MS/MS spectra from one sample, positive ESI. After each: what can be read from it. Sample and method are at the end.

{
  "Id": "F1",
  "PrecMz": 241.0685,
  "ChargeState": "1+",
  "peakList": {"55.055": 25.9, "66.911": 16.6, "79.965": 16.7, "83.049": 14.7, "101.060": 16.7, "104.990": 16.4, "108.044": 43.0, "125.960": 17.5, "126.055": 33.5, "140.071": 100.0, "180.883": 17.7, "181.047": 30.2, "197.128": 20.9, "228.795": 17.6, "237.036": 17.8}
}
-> Best ion formula, uncertain: C9H14NaO6+. RT = 1.3 min

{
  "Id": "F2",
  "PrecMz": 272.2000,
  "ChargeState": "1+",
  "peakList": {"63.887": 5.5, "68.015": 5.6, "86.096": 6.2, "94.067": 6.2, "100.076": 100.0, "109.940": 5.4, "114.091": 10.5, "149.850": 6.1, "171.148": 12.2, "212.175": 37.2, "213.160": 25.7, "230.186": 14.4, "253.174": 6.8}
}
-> Small ions: 114.091 C6H12NO+, 100.076 C5H10NO+, 86.096 C5H12N+. RT = 1.1 min

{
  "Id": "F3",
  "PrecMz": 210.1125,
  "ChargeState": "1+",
  "peakList": {"53.072": 2.6, "69.070": [3.8, "C5H9+"], "71.050": [4.5, "C4H7O+"], "73.065": [4.7, "C4H9O+"], "96.044": [78.0, "C5H6NO+"], "96.987": 2.6, "164.069": 3.6, "180.168": 2.8, "187.008": 16.3, "192.102": [5.4, "C11H14NO2+ (H2O lost)"], "210.112": [100.0, "C11H16NO3+ (precursor)"]}
}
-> Best ion formula, uncertain: C11H16NO3+. RT = 1.2 min.
Possible structures for C11H15NO3 [M+H]+ (probability): 6-(4-oxo-1-pyridinyl)hexanoic acid, O=C(O)CCCCCn1ccc(=O)cc1 0.11; 6-pyridin-3-yloxyhexanoic acid, O=C(O)CCCCCOc1cccnc1 0.05; other 0.84

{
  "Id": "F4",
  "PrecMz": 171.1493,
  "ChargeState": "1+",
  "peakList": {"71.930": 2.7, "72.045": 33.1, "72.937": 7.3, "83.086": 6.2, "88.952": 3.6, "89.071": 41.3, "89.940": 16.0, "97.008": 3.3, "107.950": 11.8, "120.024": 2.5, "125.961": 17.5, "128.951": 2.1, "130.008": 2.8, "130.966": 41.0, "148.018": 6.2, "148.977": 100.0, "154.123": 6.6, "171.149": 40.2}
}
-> Best ion formula, uncertain: C9H19N2O+. Much of the strong signal is not assigned to this ion. RT = 1.2 min

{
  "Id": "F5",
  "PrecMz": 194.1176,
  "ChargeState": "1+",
  "peakList": {"58.066": [18.8, "C3H8N+"], "71.952": 1.3, "105.070": 2.1, "107.049": 2.3, "135.044": [62.3, "C8H7O2+ (C3H9N lost)"], "136.048": 1.6, "194.117": [100.0, "C11H16NO2+ (precursor)"]}
}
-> Ion C11H16NO2+, likely [M]+ of C11H16NO2; structure open. RT = 1.1 min.
Possible structures for C11H16NO2 [M]+ (probability): (4-carboxyphenyl)methyl-trimethylazanium, C[N+](C)(C)Cc1ccc(C(=O)O)cc1 0.50; (3-carboxyphenyl)methyl-trimethylazanium, C[N+](C)(C)Cc1cccc(C(=O)O)c1 0.06; other 0.44

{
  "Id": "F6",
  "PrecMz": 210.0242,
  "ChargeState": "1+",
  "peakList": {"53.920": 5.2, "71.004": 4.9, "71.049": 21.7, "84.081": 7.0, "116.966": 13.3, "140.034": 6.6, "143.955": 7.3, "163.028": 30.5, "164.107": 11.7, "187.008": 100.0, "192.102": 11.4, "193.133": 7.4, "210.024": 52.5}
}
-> Small ions: 140.034 C6H6NO3+. RT = 1.1 min

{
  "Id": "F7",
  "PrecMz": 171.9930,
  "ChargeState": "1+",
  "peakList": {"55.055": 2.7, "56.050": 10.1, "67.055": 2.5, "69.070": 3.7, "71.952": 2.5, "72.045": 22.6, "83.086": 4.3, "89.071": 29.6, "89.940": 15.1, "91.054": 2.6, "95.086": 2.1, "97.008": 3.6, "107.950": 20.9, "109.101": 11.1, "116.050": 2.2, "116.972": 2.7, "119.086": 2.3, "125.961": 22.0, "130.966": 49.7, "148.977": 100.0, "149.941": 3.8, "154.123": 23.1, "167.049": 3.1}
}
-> Reads as inorganic or metal-containing ion. RT = 1.1 min

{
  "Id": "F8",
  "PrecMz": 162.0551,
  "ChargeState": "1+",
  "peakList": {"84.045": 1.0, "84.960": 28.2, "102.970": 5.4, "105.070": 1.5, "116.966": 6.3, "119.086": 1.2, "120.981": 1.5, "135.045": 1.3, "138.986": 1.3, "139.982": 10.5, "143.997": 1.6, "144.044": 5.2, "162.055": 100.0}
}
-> Reads as metal adduct ion. RT = 1.1 min

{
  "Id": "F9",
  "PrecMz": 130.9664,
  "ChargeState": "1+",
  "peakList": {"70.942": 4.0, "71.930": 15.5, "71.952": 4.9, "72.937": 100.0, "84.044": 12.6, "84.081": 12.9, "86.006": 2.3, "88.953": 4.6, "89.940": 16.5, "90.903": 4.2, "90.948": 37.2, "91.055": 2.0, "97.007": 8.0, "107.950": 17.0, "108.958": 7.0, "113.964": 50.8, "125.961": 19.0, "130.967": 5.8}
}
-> Reads as inorganic or metal-containing ion. RT = 1.1 min

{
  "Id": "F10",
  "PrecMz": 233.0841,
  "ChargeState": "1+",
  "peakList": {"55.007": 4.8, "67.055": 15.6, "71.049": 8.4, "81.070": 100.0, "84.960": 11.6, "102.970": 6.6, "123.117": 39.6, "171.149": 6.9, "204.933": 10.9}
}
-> Formula candidates: C10H17O4S+ 0.68. If right, neutral C10H16O4S, [M+H]+. Assuming C10H17O4S+: fragment formulas: 123.117 C9H15+, 81.070 C6H9+, 71.049 C4H7O+, 67.055 C5H7+. RT = 1.1 min

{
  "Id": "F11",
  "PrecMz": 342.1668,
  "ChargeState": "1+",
  "peakList": {"84.080": [4.5, "C5H10N+"], "110.071": [84.6, "C5H8N3+"], "156.077": [100.0, "C6H10N3O2+"], "204.794": 3.7, "205.220": 3.4}
}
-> Best ion formula, uncertain: C15H24N3O6+. A better scan would help confirm this. RT = 1.1 min

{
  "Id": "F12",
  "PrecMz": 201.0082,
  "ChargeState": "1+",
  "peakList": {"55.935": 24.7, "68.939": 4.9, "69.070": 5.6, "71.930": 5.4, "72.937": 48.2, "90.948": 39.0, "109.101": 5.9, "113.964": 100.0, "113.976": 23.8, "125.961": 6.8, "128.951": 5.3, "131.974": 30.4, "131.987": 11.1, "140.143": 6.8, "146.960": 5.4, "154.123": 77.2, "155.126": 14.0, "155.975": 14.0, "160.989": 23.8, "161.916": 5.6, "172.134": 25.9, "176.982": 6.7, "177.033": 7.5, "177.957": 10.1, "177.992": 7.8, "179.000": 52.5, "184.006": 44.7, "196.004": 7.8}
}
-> Likely iron adduct ion: FeC6H11NO3+. RT = 1.1 min

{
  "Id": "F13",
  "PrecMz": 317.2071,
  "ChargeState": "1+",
  "peakList": {"70.066": 3.6, "71.076": 3.2, "72.081": [23.3, "C4H10N+"], "82.065": [6.4, "C5H8N+"], "84.081": [100.0, "C5H10N+"], "88.021": 28.9, "98.096": [19.8, "C6H12N+"], "128.070": [68.8, "C6H10NO2+"], "130.086": [48.7, "C6H12NO2+"], "142.087": [22.4, "C7H12NO2+"], "148.076": [15.5, "C9H10NO+"], "203.103": [24.3, "C8H15N2O4+"], "228.160": [44.3, "C12H22NO3+ (C3H7NO2 lost)"], "229.164": 4.8, "235.091": 21.3, "238.797": 4.5, "299.234": 8.5, "300.236": 5.0, "317.207": [18.5, "C15H29N2O5+ (precursor)"]}
}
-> Ion C15H29N2O5+, likely [M+H]+ of C15H28N2O5; structure open. Likely class: Carboxylic acids and derivatives. RT = 1.1 min

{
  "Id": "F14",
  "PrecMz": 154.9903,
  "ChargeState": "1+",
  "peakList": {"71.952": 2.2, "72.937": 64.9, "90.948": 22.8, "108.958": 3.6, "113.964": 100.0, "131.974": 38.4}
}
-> Reads as inorganic or metal-containing ion. RT = 1.2 min

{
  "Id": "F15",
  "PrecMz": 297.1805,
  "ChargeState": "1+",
  "peakList": {"97.076": [7.3, "C5H9N2+"], "136.039": [8.2, "C7H6NO2+"], "197.129": [11.9, "C10H17N2O2+"], "232.928": 7.4, "297.181": [100.0, "C15H25N2O4+ (precursor)"]}
}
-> Ion C15H25N2O4+, likely [M+H]+ of C15H24N2O4; structure open. RT = 1.3 min

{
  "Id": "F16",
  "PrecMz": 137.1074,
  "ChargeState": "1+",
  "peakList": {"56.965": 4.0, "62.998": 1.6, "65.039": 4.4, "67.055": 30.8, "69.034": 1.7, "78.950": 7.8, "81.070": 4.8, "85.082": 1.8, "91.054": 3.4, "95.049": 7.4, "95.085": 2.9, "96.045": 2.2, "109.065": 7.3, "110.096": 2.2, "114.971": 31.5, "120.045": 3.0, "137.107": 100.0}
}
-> Best ion formula, uncertain: C8H13N2+. This ion alone may not settle the call. RT = 1.3 min

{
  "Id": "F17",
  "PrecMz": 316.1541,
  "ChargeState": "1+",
  "peakList": {"72.081": [10.9, "C4H10N+"], "84.081": [8.6, "C5H10N+"], "88.022": 13.0, "101.060": [8.2, "C5H9O2+"], "118.972": 7.3, "130.086": [7.8, "C6H12NO2+"], "216.102": [37.0, "C13H14NO2+"], "228.160": 9.5, "235.089": 30.9, "316.154": [100.0, "C18H22NO4+ (precursor)"]}
}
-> Best ion formula, uncertain: C18H22NO4+. A better scan would help confirm this. RT = 1.3 min

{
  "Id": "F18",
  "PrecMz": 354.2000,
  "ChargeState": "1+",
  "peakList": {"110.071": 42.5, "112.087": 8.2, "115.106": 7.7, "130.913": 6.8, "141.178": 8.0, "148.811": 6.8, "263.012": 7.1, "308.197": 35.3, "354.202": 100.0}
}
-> Small ions: 112.087 C5H10N3+, 110.071 C5H8N3+. RT = 1.2 min

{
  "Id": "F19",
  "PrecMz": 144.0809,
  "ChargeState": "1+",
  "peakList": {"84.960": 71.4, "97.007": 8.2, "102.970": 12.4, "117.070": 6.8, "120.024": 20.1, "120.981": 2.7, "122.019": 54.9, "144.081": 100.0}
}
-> Best ion formula, uncertain: C10H10N+. This spectrum alone may not be enough to confirm it. Much of the strong signal is not assigned to this ion. RT = 1.2 min

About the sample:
Source: Mus musculus
Acquired on: Q Exactive
Preparation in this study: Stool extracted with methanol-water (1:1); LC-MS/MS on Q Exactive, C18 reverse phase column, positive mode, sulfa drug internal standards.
Time: surgery
Method: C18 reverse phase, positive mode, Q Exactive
Material: stool
Extract: methanol-water (1:1)
Strain: C57BL/6N
Sleep: sleep deprivation
Latitude and longitude as deposited: 42.06 N, 87.67 W
Treatment: BBS (control)
Title: ONR Primary - Stool
Keywords: sleep, GNPS, ONR, Stool, Metabolomics
